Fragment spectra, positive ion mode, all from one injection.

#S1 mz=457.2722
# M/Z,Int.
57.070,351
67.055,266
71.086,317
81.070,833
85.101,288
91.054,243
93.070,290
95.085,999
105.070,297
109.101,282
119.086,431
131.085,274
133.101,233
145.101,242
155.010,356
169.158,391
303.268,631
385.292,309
Low-mass fragments fit 169.158 C11H21O+, 145.101 C11H13+, 133.101 C10H13+, 131.085 C10H11+, 119.086 C9H11+, 109.101 C8H13+, 105.070 C8H9+, 95.085 C7H11+, 93.070 C7H9+, 91.054 C7H7+, 85.101 C6H13+, 81.070 C6H9+, 71.086 C5H11+, 67.055 C5H7+, 57.070 C4H9+. Often a marker: 91.054 (benzyl or tropylium); isomers are possible. Formula candidates: C24H42O6P+ (score 0.38, explains 95%). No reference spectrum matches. RT 397 s.

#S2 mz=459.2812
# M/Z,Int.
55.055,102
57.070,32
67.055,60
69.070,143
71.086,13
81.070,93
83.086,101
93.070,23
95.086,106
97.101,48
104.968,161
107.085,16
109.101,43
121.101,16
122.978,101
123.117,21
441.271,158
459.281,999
Precursor loses H2O to 441.271. Low-mass fragments fit 123.117 C9H15+, 109.101 C8H13+, 107.085 C8H11+, 97.101 C7H13+, 95.086 C7H11+, 93.070 C7H9+, 83.086 C6H11+, 81.070 C6H9+, 71.086 C5H11+, 69.070 C5H9+, 67.055 C5H7+, 57.070 C4H9+, 55.055 C4H7+. No formula scored well. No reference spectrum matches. RT 397 s.

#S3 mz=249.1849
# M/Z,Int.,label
55.055,66,C4H7+
57.070,50,C4H9+
67.055,314,C5H7+
69.070,122,C5H9+
71.086,32,
79.054,50,C6H7+
81.070,999,C6H9+
83.086,103,C6H11+
93.070,28,
95.085,957,C7H11+
97.101,95,C7H13+
109.101,471,C8H13+
123.117,210,C9H15+
137.132,100,C10H17+
151.148,57,C11H19+
165.164,43,C12H21+
179.179,37,
193.195,28,
Composition C16H25O2+; not identified further. This scan alone may not settle the call. (p = 0.98). RT 398 s.

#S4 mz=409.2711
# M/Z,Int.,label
55.055,47,C4H7+
57.034,43,C3H5O+
57.070,53,C4H9+
69.070,111,C5H9+
71.086,44,C5H11+
83.086,109,C6H11+
85.101,22,
97.101,120,C7H13+
98.984,472,H4O4P+
111.117,56,C8H15+
137.000,36,
155.010,999,C3H8O5P+
Likely formula C20H41O6P ([M+H]+, ion C20H42O6P+). (p = 0.86). RT 398 s.

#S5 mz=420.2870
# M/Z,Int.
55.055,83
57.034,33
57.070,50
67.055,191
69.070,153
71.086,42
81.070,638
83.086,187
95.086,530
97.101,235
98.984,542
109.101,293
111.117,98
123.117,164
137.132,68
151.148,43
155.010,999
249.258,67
Low-mass fragments fit 137.132 C10H17+, 123.117 C9H15+, 111.117 C8H15+, 109.101 C8H13+, 97.101 C7H13+, 95.086 C7H11+, 83.086 C6H11+, 81.070 C6H9+, 69.070 C5H9+, 67.055 C5H7+, 55.055 C4H7+. Formula candidates: C21H43NO5P+ (score 0.25, explains 97%). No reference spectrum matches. RT 399 s.

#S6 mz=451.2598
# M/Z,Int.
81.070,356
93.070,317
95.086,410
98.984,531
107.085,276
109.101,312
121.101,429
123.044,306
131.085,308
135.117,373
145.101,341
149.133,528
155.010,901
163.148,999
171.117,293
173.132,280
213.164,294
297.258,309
Low-mass fragments fit 173.132 C13H17+, 171.117 C13H15+, 163.148 C12H19+, 149.133 C11H17+, 145.101 C11H13+, 135.117 C10H15+, 131.085 C10H11+, 123.044 C7H7O2+, 109.101 C8H13+, 107.085 C8H11+, 95.086 C7H11+, 93.070 C7H9+, 81.070 C6H9+. No formula scored well. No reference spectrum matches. RT 399 s.

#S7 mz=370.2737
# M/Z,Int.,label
67.055,32,C5H7+
79.054,29,C6H7+
81.070,27,C6H9+
91.054,20,C7H7+
93.070,20,C7H9+
95.086,19,C7H11+
105.070,17,C8H9+
107.086,22,C8H11+
117.070,19,C9H9+
120.081,25,C8H10N+
131.085,18,C10H11+
202.123,24,C13H16NO+
208.133,20,C12H18NO2+
220.133,35,C13H18NO2+
311.315,24,
329.247,24,C22H33O2+
352.231,155,
370.274,999,precursor
Tentative composition C24H36NO2+. Another ion of the same compound would help confirm this. (p = 0.75). RT 399 s.

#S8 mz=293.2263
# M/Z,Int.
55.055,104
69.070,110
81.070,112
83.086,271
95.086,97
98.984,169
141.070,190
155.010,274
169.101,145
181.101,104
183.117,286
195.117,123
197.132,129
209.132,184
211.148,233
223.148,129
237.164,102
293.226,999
Precursor loses C4H8 to 237.164. Low-mass fragments fit 169.101 C13H13+, 141.070 C11H9+, 95.086 C7H11+, 83.086 C6H11+, 81.070 C6H9+, 69.070 C5H9+, 55.055 C4H7+. No formula scored well. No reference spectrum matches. RT 400 s.

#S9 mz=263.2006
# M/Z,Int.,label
67.055,210,C5H7+
69.070,143,C5H9+
79.054,376,C6H7+
81.070,304,C6H9+
91.054,118,C7H7+
93.070,694,C7H9+
95.086,287,C7H11+
105.070,117,C8H9+
107.086,466,C8H11+
109.101,194,C8H13+
119.086,187,C9H11+
121.101,497,
133.101,208,C10H13+
135.117,653,C10H15+
147.117,193,C11H15+
149.133,331,C11H17+
161.132,170,C12H17+
263.201,999,precursor
A weak lead: FA 17:3;O, C17H28O3, [M+H-H2O]+. (p = 0.56). RT 400 s.

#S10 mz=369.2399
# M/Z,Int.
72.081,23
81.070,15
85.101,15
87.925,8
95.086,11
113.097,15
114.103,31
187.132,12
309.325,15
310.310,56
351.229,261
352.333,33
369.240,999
Precursor loses H2O to 351.229. Formula candidates: C20H29N6O+ (score 0.85, explains 64%); C22H34NaO3+ (score 0.10, explains 53%). If right, neutral C20H28N6O, [M+H]+. Under C20H29N6O+: assigned ions: 351.229 C20H27N6+, 114.103 C5H12N3+, 113.097 C7H13O+, 95.086 C7H11+, 85.101 C6H13+, 81.070 C6H9+, 72.081 C4H10N+. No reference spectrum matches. RT 400 s.

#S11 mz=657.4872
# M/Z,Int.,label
67.055,790,C5H7+
81.070,984,C6H9+
91.054,578,C7H7+
93.070,917,C7H9+
95.086,999,C7H11+
105.070,619,C8H9+
107.086,492,C8H11+
109.101,548,C8H13+
117.070,547,C9H9+
119.085,607,C9H11+
121.101,563,
129.070,465,C10H9+
131.085,583,C10H11+
133.101,624,C10H13+
145.101,570,C11H13+
157.101,466,C12H13+
171.117,491,C13H15+
183.117,492,C14H15+
Tentative composition C44H65O4+. (p = 0.82). RT 400 s.

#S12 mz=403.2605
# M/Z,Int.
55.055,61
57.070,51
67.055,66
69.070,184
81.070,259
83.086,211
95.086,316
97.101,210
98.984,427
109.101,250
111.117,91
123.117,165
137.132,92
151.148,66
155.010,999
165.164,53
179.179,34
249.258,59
Low-mass fragments fit 165.164 C12H21+, 151.148 C11H19+, 137.132 C10H17+, 123.117 C9H15+, 111.117 C8H15+, 109.101 C8H13+, 97.101 C7H13+, 95.086 C7H11+, 83.086 C6H11+, 81.070 C6H9+, 69.070 C5H9+, 67.055 C5H7+, 57.070 C4H9+, 55.055 C4H7+. Formula candidates: C21H40O5P+ (score 0.22, explains 98%). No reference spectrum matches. RT 401 s.

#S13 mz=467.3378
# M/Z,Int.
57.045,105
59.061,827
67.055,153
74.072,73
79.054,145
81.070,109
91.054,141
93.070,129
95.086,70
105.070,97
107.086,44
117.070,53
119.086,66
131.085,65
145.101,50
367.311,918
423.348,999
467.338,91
Precursor loses CO2 to 423.348. Low-mass fragments fit 145.101 C11H13+, 131.085 C10H11+, 119.086 C9H11+, 117.070 C9H9+, 105.070 C8H9+, 95.086 C7H11+, 93.070 C7H9+, 91.054 C7H7+, 81.070 C6H9+, 79.054 C6H7+, 74.072 C2H8N3+, 67.055 C5H7+, 59.061 C2H7N2+, 57.045 C2H5N2+. Formula candidates: C28H43N4O2+ (score 0.39, explains 97%). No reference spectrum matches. RT 402 s.

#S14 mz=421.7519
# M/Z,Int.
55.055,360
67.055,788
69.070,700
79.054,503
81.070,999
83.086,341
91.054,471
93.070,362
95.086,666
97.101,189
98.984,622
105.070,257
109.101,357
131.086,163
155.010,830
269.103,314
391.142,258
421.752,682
Low-mass fragments fit 131.086 C10H11+, 109.101 C8H13+, 105.070 C8H9+, 97.101 C7H13+, 95.086 C7H11+, 93.070 C7H9+, 91.054 C7H7+, 83.086 C6H11+, 81.070 C6H9+, 79.054 C6H7+, 69.070 C5H9+, 67.055 C5H7+, 55.055 C4H7+. Often a marker: 91.054 (benzyl or tropylium); isomers are possible. No formula scored well. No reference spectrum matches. RT 402 s.

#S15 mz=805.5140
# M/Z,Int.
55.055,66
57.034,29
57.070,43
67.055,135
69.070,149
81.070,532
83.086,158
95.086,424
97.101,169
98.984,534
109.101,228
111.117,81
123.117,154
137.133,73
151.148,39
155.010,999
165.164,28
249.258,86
Low-mass fragments fit 137.133 C10H17+, 123.117 C9H15+, 111.117 C8H15+, 109.101 C8H13+, 97.101 C7H13+, 95.086 C7H11+, 83.086 C6H11+, 81.070 C6H9+, 69.070 C5H9+, 67.055 C5H7+, 55.055 C4H7+. No formula scored well. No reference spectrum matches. RT 403 s.

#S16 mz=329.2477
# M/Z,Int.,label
67.055,107,C5H7+
81.070,136,C6H9+
91.054,154,C7H7+
93.070,137,C7H9+
95.086,144,C7H11+
105.070,115,C8H9+
107.086,96,C8H11+
117.070,320,C9H9+
119.086,133,C9H11+
121.101,94,
131.086,276,C10H11+
133.101,127,C10H13+
145.101,239,C11H13+
159.117,207,C12H15+
173.133,202,C13H17+
187.148,111,C14H19+
201.164,95,C15H21+
329.248,999,precursor
Likely the lipid FA 22:5;O (C22H34O3, [M+H-H2O]+). (p = 0.84). RT 404 s.

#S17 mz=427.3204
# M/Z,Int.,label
57.070,220,C4H9+
69.070,999,C5H9+
81.070,315,C6H9+
83.086,291,C6H11+
95.085,248,C7H11+
107.085,204,C8H11+
109.101,237,C8H13+
121.101,203,
145.101,225,C11H13+
173.096,269,C12H13O+
187.111,235,C13H15O+
191.106,273,C12H15O2+
267.173,195,
391.297,207,
399.324,169,
409.305,514,
409.357,436,
427.319,416,precursor
Likely formula C28H42O3 ([M+H]+, ion C28H43O3+). Class: Steroids and steroid derivatives. (p = 0.78). RT 406 s.
Possible structures for C28H42O3 [M+H]+ (probability): 0.07 5,8-Epidioxyergosta-6,9(11),22-trien-3-ol, CC(C)C(C)C=CC(C)C1CCC2C34C=CC5(CC(O)CCC5(C)C3=CCC12C)OO4; 0.06 CC(C)C(C)C=CC(C)C1CCC2C3C(=O)C4OC45CC(O)CCC5(C)C3=CCC12C; 0.87 none of these

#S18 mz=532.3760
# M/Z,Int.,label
60.081,66,C3H10N+
81.070,23,
86.097,295,C5H12N+
95.086,21,
98.096,107,C6H12N+
104.107,999,C5H14NO+
116.107,189,C6H14NO+
125.000,184,C2H6O4P+
181.026,90,C5H10O5P+
184.073,282,C5H15NO4P+
196.073,26,
240.100,54,C8H19NO5P+
532.376,260,precursor
A weak lead: LPC O-20:3, C28H54NO6P, [M+H]+. (p = 0.78). RT 410 s.

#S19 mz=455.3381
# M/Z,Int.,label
55.055,39,
60.056,118,
67.055,60,C5H7+
79.054,55,C6H7+
81.070,112,C6H9+
91.054,61,C7H7+
93.070,57,C7H9+
95.086,78,C7H11+
105.070,48,C8H9+
107.086,43,C8H11+
117.070,29,
119.086,30,
131.085,32,
133.101,30,
159.117,26,
367.312,32,
369.329,73,
411.348,999,C26H43N4+
Tentative composition C27H43N4O2+. (p = 0.59). RT 410 s.

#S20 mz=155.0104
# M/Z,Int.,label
57.034,117,C3H5O+
72.937,29,
98.984,999,H4O4P+
113.964,55,
131.974,24,
155.010,120,precursor
Composition C3H8O5P+; not identified further. (p = 1.00). RT 410 s.
Possible structures (probability): 0.30 Glycerol 3-phosphate, O=P(O)(O)OCC(O)CO as [M+H-H2O]+; 0.04 glycerol 1,2-cyclic phosphate, O=P1(O)OCC(CO)O1 as [M+H]+; 0.66 none of these

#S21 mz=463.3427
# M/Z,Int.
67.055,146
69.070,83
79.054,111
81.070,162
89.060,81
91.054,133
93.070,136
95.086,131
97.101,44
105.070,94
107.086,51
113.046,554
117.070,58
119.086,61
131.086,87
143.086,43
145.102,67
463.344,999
Low-mass fragments fit 143.086 C11H11+, 131.086 C10H11+, 119.086 C9H11+, 117.070 C9H9+, 107.086 C8H11+, 105.070 C8H9+, 97.101 C7H13+, 95.086 C7H11+, 93.070 C7H9+, 91.054 C7H7+, 89.060 C4H9O2+, 81.070 C6H9+, 79.054 C6H7+, 69.070 C5H9+, 67.055 C5H7+. Often a marker: 91.054 (benzyl or tropylium); isomers are possible. No formula scored well. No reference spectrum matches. RT 410 s.

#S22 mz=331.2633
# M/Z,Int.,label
67.055,166,C5H7+
69.070,91,C5H9+
81.070,189,C6H9+
91.054,297,C7H7+
93.070,107,C7H9+
95.086,159,C7H11+
105.070,276,C8H9+
119.086,260,C9H11+
121.101,104,
131.085,188,C10H11+
133.101,230,C10H13+
145.101,136,C11H13+
147.117,115,C11H15+
161.132,105,C12H17+
175.148,135,C13H19+
189.164,87,C14H21+
203.179,141,C15H23+
331.263,999,precursor
Likely formula C22H34O2 ([M+H]+, ion C22H35O2+). Class: Fatty Acyls. (p = 0.81). RT 411 s.

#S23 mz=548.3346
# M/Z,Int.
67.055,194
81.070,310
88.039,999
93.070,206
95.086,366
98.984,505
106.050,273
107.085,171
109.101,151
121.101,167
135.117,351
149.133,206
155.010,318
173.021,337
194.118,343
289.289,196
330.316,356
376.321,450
Formula candidates: C27H51NO8P+ (score 0.70, explains 100%). If right, neutral C27H50NO8P, [M+H]+. Under C27H51NO8P+: main product ions: 376.321 C24H42NO2+, 330.316 C23H40N+, 289.289 C21H37+, 194.118 C11H16NO2+, 173.021 C3H10O6P+, 155.010 C3H8O5P+, 149.133 C11H17+, 135.117 C10H15+, 109.101 C8H13+, 107.085 C8H11+, 106.050 C3H8NO3+, 98.984 H4O4P+, 95.086 C7H11+, 93.070 C7H9+, 88.039 C3H6NO2+, 81.070 C6H9+, 67.055 C5H7+. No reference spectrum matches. RT 412 s.

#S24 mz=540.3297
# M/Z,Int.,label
57.070,118,C4H9+
60.045,86,C2H6NO+
69.070,51,C5H9+
71.086,92,C5H11+
81.070,77,C6H9+
83.086,61,C6H11+
85.101,62,C6H13+
88.039,557,C3H6NO2+
95.086,102,C7H11+
97.101,75,C7H13+
98.984,109,H4O4P+
106.050,289,C3H8NO3+
109.101,62,C8H13+
155.010,299,C3H8O5P+
173.021,57,C3H10O6P+
355.321,999,C22H43O3+
368.316,90,C22H42NO3+
435.287,81,C22H44O6P+
A weak lead: LPS 19:0, C25H50NO9P, [M+H]+. (p = 0.66). RT 416 s.

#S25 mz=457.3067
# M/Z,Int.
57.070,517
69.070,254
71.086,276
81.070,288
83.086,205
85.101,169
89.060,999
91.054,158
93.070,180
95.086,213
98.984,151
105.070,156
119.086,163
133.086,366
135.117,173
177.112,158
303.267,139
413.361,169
Low-mass fragments fit 135.117 C10H15+, 133.086 C6H13O3+, 119.086 C9H11+, 105.070 C8H9+, 95.086 C7H11+, 93.070 C7H9+, 91.054 C7H7+, 89.060 C4H9O2+, 85.101 C6H13+, 83.086 C6H11+, 81.070 C6H9+, 71.086 C5H11+, 69.070 C5H9+, 57.070 C4H9+. Often a marker: 133.086 (polyethylene glycol unit), 91.054 (benzyl or tropylium), 89.060 (polyethylene glycol unit); isomers are possible. No formula scored well. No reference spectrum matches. RT 417 s.

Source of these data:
Source given for the study: environmental samples
Mass spectrometer: Q Exactive
Preparation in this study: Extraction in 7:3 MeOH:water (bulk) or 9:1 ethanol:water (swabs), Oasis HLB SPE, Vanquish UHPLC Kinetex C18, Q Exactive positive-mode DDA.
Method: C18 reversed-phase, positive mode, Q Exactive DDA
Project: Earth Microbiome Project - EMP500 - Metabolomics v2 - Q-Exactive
